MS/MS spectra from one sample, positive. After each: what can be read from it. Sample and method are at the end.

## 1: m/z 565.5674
{"data": {"281.2951": [22, "C18H37N2+"],"282.2791": [100, "C18H36NO+"],"283.2813": 7,"299.3073": 27,"309.3271": [33, "C20H41N2+"],"310.3105": [99, "C20H40NO+"],"310.3432": 5,"311.3144": 8,"327.3372": [22, "C20H43N2O+"],"565.5698": [11, "C36H73N2O2+ precursor"]}}
Best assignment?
Likely N-[2-(hexadecanoylamino)ethyl]octadecanamide, CCCCCCCCCCCCCCCCCC(=O)NCCNC(=O)CCCCCCCCCCCCCCC or a close isomer (C36H72N2O2, [M+H]+). RT 575 s.
Ranked candidates for C36H72N2O2 [M+H]+: N-[2-(hexadecanoylamino)ethyl]octadecanamide, CCCCCCCCCCCCCCCCCC(=O)NCCNC(=O)CCCCCCCCCCCCCCC: 0.73; not listed: 0.27

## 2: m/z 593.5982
{"data": {"72.8928": 2,"157.9590": 3,"253.1622": 3,"282.2806": 4,"309.3268": [31, "C20H41N2+"],"310.3103": [100, "C20H40NO+"],"311.3134": 11,"327.3378": [32, "C20H43N2O+"],"328.3432": 3,"593.6014": [4, "C38H77N2O2+ precursor"]}}
Annotation?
Likely CCCCCCCCCCCCCCCCCC(=O)NCCNC(=O)CCCCCCCCCCCCCCCCC or a close isomer (C38H76N2O2, [M+H]+). RT 622 s.
Ranked candidates for C38H76N2O2 [M+H]+: CCCCCCCCCCCCCCCCCC(=O)NCCNC(=O)CCCCCCCCCCCCCCCCC: 0.75; not listed: 0.25

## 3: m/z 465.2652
{"data": {"91.0544": [5, "C7H7+"],"95.0493": [23, "C6H7O+"],"105.0448": [6, "C6H5N2+"],"106.0654": [7, "C7H8N+"],"134.0716": [8, "C7H8N3+"],"210.1032": [26, "C13H12N3+"],"211.1099": [11, "C13H13N3+•"],"254.1538": [6, "C17H20NO+"],"408.1948": [8, "C26H24N4O+•"],"465.2650": [100, "C30H33N4O+ precursor"]}}
What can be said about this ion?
Composition C30H33N4O+; not identified further. This scan alone may not settle the call. RT 658 s.

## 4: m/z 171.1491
{"data": {"55.9146": 5,"61.9323": 4,"72.0447": [42, "C3H6NO+ (loss of C6H13N)"],"83.0858": [16, "C6H11+ (loss of C3H8N2O)"],"89.0711": [77, "C3H9N2O+ (loss of C6H10)"],"111.0808": [6, "C7H11O+ (loss of C2H8N2)"],"113.0599": 10,"171.1494": [100, "C9H19N2O+ precursor"]}}
What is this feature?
Likely formula C9H18N2O ([M+H]+, ion C9H19N2O+). RT 608 s.
Ranked candidates for C9H18N2O [M+H]+: 3-Cyclohexyl-1,1-dimethylurea, CN(C)C(=O)NC1CCCCC1: 0.14; not listed: 0.86

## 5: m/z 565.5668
{"data": {"281.2953": [28, "C18H37N2+"],"282.2789": [100, "C18H36NO+"],"283.2832": 13,"299.3056": [24, "C18H39N2O+"],"300.3098": 3,"309.3266": [34, "C20H41N2+"],"310.3104": [93, "C20H40NO+"],"311.3143": 13,"327.3375": [22, "C20H43N2O+"],"565.5665": [7, "C36H73N2O2+ precursor"]}}
Annotation?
Likely N-[2-(hexadecanoylamino)ethyl]octadecanamide, CCCCCCCCCCCCCCCCCC(=O)NCCNC(=O)CCCCCCCCCCCCCCC or a close isomer (C36H72N2O2, [M+H]+). RT 636 s.
Ranked candidates for C36H72N2O2 [M+H]+: N-[2-(hexadecanoylamino)ethyl]octadecanamide, CCCCCCCCCCCCCCCCCC(=O)NCCNC(=O)CCCCCCCCCCCCCCC: 0.73; not listed: 0.27

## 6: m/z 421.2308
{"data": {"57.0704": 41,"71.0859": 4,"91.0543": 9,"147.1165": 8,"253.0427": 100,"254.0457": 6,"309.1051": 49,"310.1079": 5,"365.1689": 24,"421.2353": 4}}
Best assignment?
Candidate ion formulas, none certain: C26H33N2OS+, score 0.61. The first would be C26H32N2OS as [M+H]+. Assuming C26H33N2OS+: fragments: 365.1689 C22H25N2OS+, 309.1051 C18H17N2OS+, 253.0427 C14H9N2OS+, 147.1165 C11H15+, 91.0543 C7H7+, 71.0859 C5H11+, 57.0704 C4H9+. Mass differences fit C4H8 to 365.1689. RT 562 s.

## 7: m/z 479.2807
{"data": {"91.0543": [25, "C7H7+"],"106.0650": [10, "C7H8N+"],"109.0648": [21, "C7H9O+"],"119.0605": [17, "C7H7N2+"],"134.0712": [11, "C7H8N3+"],"224.1187": [31, "C14H14N3+"],"225.1259": [23, "C14H15N3+•"],"226.1334": [9, "C14H16N3+"],"254.1538": [8, "C17H20NO+"],"479.2810": [100, "C31H35N4O+ precursor"]}}
Best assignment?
Likely formula C31H34N4O ([M+H]+, ion C31H35N4O+). RT 592 s.

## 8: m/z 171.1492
{"data": {"61.9466": 7,"72.0447": [51, "C3H6NO+ (loss of C6H13N)"],"83.0857": [23, "C6H11+ (loss of C3H8N2O)"],"89.0709": [65, "C3H9N2O+ (loss of C6H10)"],"171.1496": [100, "C9H19N2O+ precursor"]}}
Which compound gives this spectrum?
Likely formula C9H18N2O ([M+H]+, ion C9H19N2O+). RT 638 s.
Ranked candidates for C9H18N2O [M+H]+: 3-Cyclohexyl-1,1-dimethylurea, CN(C)C(=O)NC1CCCCC1: 0.14; not listed: 0.86

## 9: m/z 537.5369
{"data": {"281.2952": [30, "C18H37N2+"],"282.2791": [100, "C18H36NO+"],"283.2822": 11,"299.3058": [22, "C18H39N2O+"],"537.5370": [4, "C34H69N2O2+ precursor"]}}
Annotation?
[M+H]+ of C34H68N2O2; a weak lead is N-[2-(hexadecanoylamino)ethyl]hexadecanamide, CCCCCCCCCCCCCCCC(=O)NCCNC(=O)CCCCCCCCCCCCCCC or something close to it. Likely class: Fatty Acyls. RT 644 s.
Ranked candidates for C34H68N2O2 [M+H]+: N-[2-(hexadecanoylamino)ethyl]hexadecanamide, CCCCCCCCCCCCCCCC(=O)NCCNC(=O)CCCCCCCCCCCCCCC: 0.68; not listed: 0.32

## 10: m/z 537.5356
{"data": {"281.2958": [29, "C18H37N2+"],"282.2788": [100, "C18H36NO+"],"283.2822": 6,"299.3056": [29, "C18H39N2O+"],"300.3122": 2,"475.4354": 2,"537.5361": [5, "C34H69N2O2+ precursor"]}}
Identity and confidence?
[M+H]+ of C34H68N2O2; a weak lead is N-[2-(hexadecanoylamino)ethyl]hexadecanamide, CCCCCCCCCCCCCCCC(=O)NCCNC(=O)CCCCCCCCCCCCCCC or something close to it. RT 584 s.
Ranked candidates for C34H68N2O2 [M+H]+: N-[2-(hexadecanoylamino)ethyl]hexadecanamide, CCCCCCCCCCCCCCCC(=O)NCCNC(=O)CCCCCCCCCCCCCCC: 0.68; not listed: 0.32

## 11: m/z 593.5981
{"data": {"309.3266": [30, "C20H41N2+"],"310.3102": [100, "C20H40NO+"],"311.3134": 11,"327.3372": [19, "C20H43N2O+"],"328.3401": 3,"593.5984": [4, "C38H77N2O2+ precursor"]}}
Which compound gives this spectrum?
Likely CCCCCCCCCCCCCCCCCC(=O)NCCNC(=O)CCCCCCCCCCCCCCCCC or a close isomer (C38H76N2O2, [M+H]+). RT 592 s.
Ranked candidates for C38H76N2O2 [M+H]+: CCCCCCCCCCCCCCCCCC(=O)NCCNC(=O)CCCCCCCCCCCCCCCCC: 0.75; not listed: 0.25

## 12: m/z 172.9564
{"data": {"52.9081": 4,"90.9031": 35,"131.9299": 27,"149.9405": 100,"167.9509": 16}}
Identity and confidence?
Likely inorganic or metal-containing ion. RT 577 s.

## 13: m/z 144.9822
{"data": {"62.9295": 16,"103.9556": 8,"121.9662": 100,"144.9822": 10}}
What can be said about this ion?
Likely inorganic or metal-containing ion. RT 617 s.

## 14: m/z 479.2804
{"data": {"91.0543": [19, "C7H7+"],"106.0650": [7, "C7H8N+"],"109.0650": [17, "C7H9O+"],"119.0606": [6, "C7H7N2+"],"134.0713": [6, "C7H8N3+"],"224.1179": [26, "C14H14N3+"],"225.1253": [20, "C14H15N3+•"],"254.1535": [10, "C17H20NO+"],"374.2228": [4, "C24H28N3O+ (loss of C7H7N)"],"479.2802": [100, "C31H35N4O+ precursor"]}}
Annotation?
Likely formula C31H34N4O ([M+H]+, ion C31H35N4O+). RT 653 s.

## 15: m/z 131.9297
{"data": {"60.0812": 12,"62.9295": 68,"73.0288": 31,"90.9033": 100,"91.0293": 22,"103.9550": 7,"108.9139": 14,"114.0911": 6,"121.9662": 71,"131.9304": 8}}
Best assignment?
Likely inorganic or metal-containing ion. RT 556 s.

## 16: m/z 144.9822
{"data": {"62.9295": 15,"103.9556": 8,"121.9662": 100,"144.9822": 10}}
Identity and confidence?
Likely inorganic or metal-containing ion. RT 587 s.

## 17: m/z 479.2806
{"data": {"91.0544": [34, "C7H7+"],"106.0649": [8, "C7H8N+"],"109.0648": [24, "C7H9O+"],"119.0605": [10, "C7H7N2+"],"134.0715": [9, "C7H8N3+"],"224.1186": [36, "C14H14N3+"],"225.1261": [21, "C14H15N3+•"],"226.1342": [10, "C14H16N3+"],"254.1543": [8, "C17H20NO+"],"479.2808": [100, "C31H35N4O+ precursor"]}}
Which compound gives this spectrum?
Likely formula C31H34N4O ([M+H]+, ion C31H35N4O+). RT 623 s.

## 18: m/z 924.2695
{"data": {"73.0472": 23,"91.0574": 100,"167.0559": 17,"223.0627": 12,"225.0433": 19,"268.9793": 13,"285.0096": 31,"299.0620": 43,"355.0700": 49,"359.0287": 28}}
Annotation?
Likely siloxane background ion. RT 605 s.

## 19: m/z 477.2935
{"data": {"57.0704": [45, "C4H9+"],"91.0542": [7, "C7H7+"],"147.1169": [6, "C11H15+"],"253.0425": 100,"254.0468": 6,"309.1054": [80, "C16H19FO3P+ (loss of C12H24)"],"310.1092": 6,"365.1680": [100, "C20H27FO3P+ (loss of C8H16)"],"366.1716": 14,"421.2283": 6}}
Annotation?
Tentative composition C28H43FO3P+. RT 562 s.
Ranked candidates for C28H42FO3P [M+H]+: CC(C)(C)c1ccc(OP(=O)(F)Oc2ccc(C(C)(C)C)cc2C(C)(C)C)c(C(C)(C)C)c1: 0.49; not listed: 0.51

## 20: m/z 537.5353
{"data": {"79.9675": 3,"281.2953": [40, "C18H37N2+"],"282.2790": [100, "C18H36NO+"],"283.2831": 9,"299.3060": [34, "C18H39N2O+"],"300.3084": 4,"537.5378": [7, "C34H69N2O2+ precursor"]}}
Annotation?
[M+H]+ of C34H68N2O2; a weak lead is N-[2-(hexadecanoylamino)ethyl]hexadecanamide, CCCCCCCCCCCCCCCC(=O)NCCNC(=O)CCCCCCCCCCCCCCC or something close to it. RT 614 s.
Ranked candidates for C34H68N2O2 [M+H]+: N-[2-(hexadecanoylamino)ethyl]hexadecanamide, CCCCCCCCCCCCCCCC(=O)NCCNC(=O)CCCCCCCCCCCCCCC: 0.68; not listed: 0.32

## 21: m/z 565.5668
{"data": {"281.2952": [34, "C18H37N2+"],"282.2789": [100, "C18H36NO+"],"283.2824": 11,"299.3057": [30, "C18H39N2O+"],"300.3097": 4,"309.3265": [33, "C20H41N2+"],"310.3102": [98, "C20H40NO+"],"311.3138": 12,"327.3371": [27, "C20H43N2O+"],"565.5665": [10, "C36H73N2O2+ precursor"]}}
What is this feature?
Likely N-[2-(hexadecanoylamino)ethyl]octadecanamide, CCCCCCCCCCCCCCCCCC(=O)NCCNC(=O)CCCCCCCCCCCCCCC or a close isomer (C36H72N2O2, [M+H]+). RT 606 s.
Ranked candidates for C36H72N2O2 [M+H]+: N-[2-(hexadecanoylamino)ethyl]octadecanamide, CCCCCCCCCCCCCCCCCC(=O)NCCNC(=O)CCCCCCCCCCCCCCC: 0.73; not listed: 0.27

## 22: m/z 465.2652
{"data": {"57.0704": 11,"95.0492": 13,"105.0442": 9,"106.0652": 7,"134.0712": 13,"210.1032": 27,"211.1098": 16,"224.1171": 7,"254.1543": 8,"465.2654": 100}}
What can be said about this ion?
By mass alone: 134.0712 C7H8N3+, 106.0652 C7H8N+, 95.0492 C6H7O+. RT 628 s.

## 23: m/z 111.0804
{"data": {"55.0548": [14, "C4H7+ (loss of C3H4O)"],"68.9950": 10,"83.0493": [7, "C5H7O+ (loss of C2H4)"],"83.0856": [9, "C6H11+ (loss of CO)"],"93.0700": [27, "C7H9+ (loss of H2O)"],"111.0804": [100, "C7H11O+ precursor"]}}
Annotation?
Likely formula C7H10O ([M+H]+, ion C7H11O+). RT 639 s.
Ranked candidates for C7H10O [M+H]+: 2-methylcyclohex-2-en-1-one, CC1=CCCCC1=O: 0.08; 2-ethylcyclopent-2-en-1-one, CCC1=CCCC1=O: 0.04; not listed: 0.88

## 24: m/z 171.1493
{"data": {"53.0345": 5,"55.0546": [8, "C4H7+ (loss of C5H12N2O)"],"72.0448": [56, "C3H6NO+ (loss of C6H13N)"],"74.0868": 5,"83.0855": [11, "C6H11+ (loss of C3H8N2O)"],"89.0711": [87, "C3H9N2O+ (loss of C6H10)"],"100.1123": [11, "C6H14N+ (loss of C3H5NO)"],"111.0812": [6, "C7H11O+ (loss of C2H8N2)"],"171.1495": [100, "C9H19N2O+ precursor"]}}
Which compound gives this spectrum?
Likely formula C9H18N2O ([M+H]+, ion C9H19N2O+). RT 576 s.
Ranked candidates for C9H18N2O [M+H]+: 3-Cyclohexyl-1,1-dimethylurea, CN(C)C(=O)NC1CCCCC1: 0.14; not listed: 0.86

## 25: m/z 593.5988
{"data": {"304.3311": 6,"309.3272": [24, "C20H41N2+"],"310.3101": [100, "C20H40NO+"],"311.3145": 13,"325.7259": 5,"326.1812": 6,"327.3373": [16, "C20H43N2O+"],"397.7261": 6,"411.0648": 7,"485.7998": 6}}
What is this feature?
Likely CCCCCCCCCCCCCCCCCC(=O)NCCNC(=O)CCCCCCCCCCCCCCCCC or a close isomer (C38H76N2O2, [M+H]+). Likely class: Fatty Acyls. RT 561 s.
Ranked candidates for C38H76N2O2 [M+H]+: CCCCCCCCCCCCCCCCCC(=O)NCCNC(=O)CCCCCCCCCCCCCCCCC: 0.74; not listed: 0.26

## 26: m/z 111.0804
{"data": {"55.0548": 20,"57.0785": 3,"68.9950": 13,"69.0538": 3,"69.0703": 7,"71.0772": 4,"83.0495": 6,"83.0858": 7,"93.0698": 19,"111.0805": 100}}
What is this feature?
Mass differences fit H2O to 93.0698, CO to 83.0858, C2H4 to 83.0495, C2H2O to 69.0703. By mass alone: 93.0698 C7H9+, 83.0858 C6H11+, 83.0495 C5H7O+, 69.0703 C5H9+. RT 609 s.

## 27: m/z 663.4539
{"data": {"57.0704": [43, "C4H9+"],"327.0777": [41, "C18H16O4P+"],"383.1411": [61, "C22H24O4P+"],"439.2040": [75, "C26H32O4P+"],"440.2070": 11,"495.2661": [100, "C30H40O4P+ (loss of C12H24)"],"496.2692": 16,"551.3288": [41, "C34H48O4P+ (loss of C8H16)"],"552.3348": 9,"607.3908": [23, "C38H56O4P+ (loss of C4H8)"]}}
Which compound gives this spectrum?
Likely Tris(2,4-di-tert-butylphenyl)phosphate, CC(C)(C)c1ccc(OP(=O)(Oc2ccc(C(C)(C)C)cc2C(C)(C)C)Oc2ccc(C(C)(C)C)cc2C(C)(C)C)c(C(C)(C)C)c1 (C42H63O4P, [M+H]+). Likely class: Organic phosphoric acids and derivatives. RT 626 s.
Ranked candidates for C42H63O4P [M+H]+: Tris(2,4-di-tert-butylphenyl)phosphate, CC(C)(C)c1ccc(OP(=O)(Oc2ccc(C(C)(C)C)cc2C(C)(C)C)Oc2ccc(C(C)(C)C)cc2C(C)(C)C)c(C(C)(C)C)c1: 0.84; not listed: 0.16

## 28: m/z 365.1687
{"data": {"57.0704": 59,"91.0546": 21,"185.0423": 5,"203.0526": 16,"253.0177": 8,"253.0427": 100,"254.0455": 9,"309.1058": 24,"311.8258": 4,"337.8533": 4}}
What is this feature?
Candidate ion formulas, none certain: C22H25N2OS+, score 0.52. The first would be C22H24N2OS as [M+H]+. Assuming C22H25N2OS+: main product ions: 309.1058 C18H17N2OS+, 253.0427 C14H9N2OS+, 203.0526 C12H11OS+, 185.0423 C12H9S+, 91.0546 C7H7+, 57.0704 C4H9+. Mass differences fit C4H8 to 309.1058. RT 562 s.

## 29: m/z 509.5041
{"data": {"226.2164": [18, "C14H28NO+"],"253.2636": [32, "C16H33N2+"],"254.2477": [100, "C16H32NO+"],"255.2508": 12,"271.2747": [30, "C16H35N2O+"],"281.2960": [37, "C18H37N2+"],"282.2789": [96, "C18H36NO+"],"283.2831": 14,"299.3051": [17, "C18H39N2O+"],"310.3095": 14}}
What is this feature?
[M+H]+ of C32H64N2O2; a weak lead is N-[2-(tetradecanoylamino)ethyl]hexadecanamide, CCCCCCCCCCCCCCCC(=O)NCCNC(=O)CCCCCCCCCCCCC or something close to it. RT 627 s.
Ranked candidates for C32H64N2O2 [M+H]+: N-[2-(tetradecanoylamino)ethyl]hexadecanamide, CCCCCCCCCCCCCCCC(=O)NCCNC(=O)CCCCCCCCCCCCC: 0.50; not listed: 0.50

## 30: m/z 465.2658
{"data": {"57.0705": [9, "C4H9+"],"70.8950": 5,"91.0544": [8, "C7H7+"],"95.0492": [20, "C6H7O+"],"210.1032": [26, "C13H12N3+"],"211.1101": [13, "C13H13N3+•"],"254.1538": [7, "C17H20NO+"],"299.7224": 7,"465.2654": [100, "C30H33N4O+ precursor"]}}
Which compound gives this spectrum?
Tentative composition C30H33N4O+. This scan alone may not settle the call. RT 567 s.

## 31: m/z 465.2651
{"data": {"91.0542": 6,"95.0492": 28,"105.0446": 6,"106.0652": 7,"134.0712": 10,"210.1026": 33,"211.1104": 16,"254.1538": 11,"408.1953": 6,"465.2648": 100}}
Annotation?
Candidate ion formulas, none certain: C30H33N4O+, score 0.62. The first would be C30H32N4O as [M+H]+. Assuming C30H33N4O+: peaks explained: 254.1538 C17H20NO+, 210.1026 C13H12N3+, 134.0712 C7H8N3+, 106.0652 C7H8N+, 105.0446 C6H5N2+, 95.0492 C6H7O+, 91.0542 C7H7+. RT 597 s.

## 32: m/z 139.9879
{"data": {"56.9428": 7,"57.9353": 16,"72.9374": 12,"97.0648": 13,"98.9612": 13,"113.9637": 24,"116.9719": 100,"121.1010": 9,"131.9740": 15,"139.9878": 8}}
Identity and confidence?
Likely inorganic or metal-containing ion. RT 660 s.

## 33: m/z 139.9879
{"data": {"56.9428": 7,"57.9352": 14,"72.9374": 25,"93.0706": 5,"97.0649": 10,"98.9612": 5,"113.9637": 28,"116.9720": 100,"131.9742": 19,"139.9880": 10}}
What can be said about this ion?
Likely inorganic or metal-containing ion. RT 580 s.

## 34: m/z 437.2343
{"data": {"69.0704": [13, "C5H9+"],"83.0857": [15, "C6H11+"],"91.0544": [29, "C7H7+"],"95.0492": [20, "C6H7O+"],"109.0651": [22, "C7H9O+"],"109.1016": [14, "C8H13+"],"149.0233": 15,"210.1029": [15, "C13H12N3+"],"224.1186": [17, "C14H14N3+"],"437.2343": [100, "C28H29N4O+ precursor"]}}
Which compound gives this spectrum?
Tentative composition C28H29N4O+. RT 567 s.

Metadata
Species named by the depositors: Bacteria
Instrument: Q Exactive
Run details: strain: JB232
Study: Cheese culture extracts 20190516
Tags: cheese, bacteria, siderophore
MassIVE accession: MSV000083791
